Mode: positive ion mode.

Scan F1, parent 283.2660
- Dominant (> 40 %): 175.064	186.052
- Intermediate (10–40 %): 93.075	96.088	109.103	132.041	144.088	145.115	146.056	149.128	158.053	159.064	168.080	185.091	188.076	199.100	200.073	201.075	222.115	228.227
Tentative composition C18H35O2+. This scan alone may not settle the call. Some main peaks are unassigned, so the spectrum may be mixed. Retention 6.5 min.

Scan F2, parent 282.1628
- Dominant (> 40 %): 226.097 [C13H12N3O+]
- Intermediate (10–40 %): 92.044	170.085	183.067	227.102	266.128 [C16H16N3O+]	282.164
- Minor (≤ 10 %): 93.063	105.066	118.068	119.088	126.095	135.075	137.142	146.061 [C9H8NO+]	154.058	163.113 [C11H15O+]	172.178	180.087	199.091	223.113 [C16H15O+]	252.104
Tentative composition C17H20N3O+. This scan alone may not settle the call. Retention 6.6 min.

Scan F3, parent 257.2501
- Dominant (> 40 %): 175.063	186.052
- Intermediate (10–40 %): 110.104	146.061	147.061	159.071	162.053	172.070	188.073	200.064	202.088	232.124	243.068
Tentative composition C16H33O2+. This scan alone may not settle the call. Some main peaks are unassigned, so the spectrum may be mixed. Retention 6.5 min.

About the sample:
Sample origin: Pseudomonas aeruginosa
Mass spectrometer: microTOF LC
Sample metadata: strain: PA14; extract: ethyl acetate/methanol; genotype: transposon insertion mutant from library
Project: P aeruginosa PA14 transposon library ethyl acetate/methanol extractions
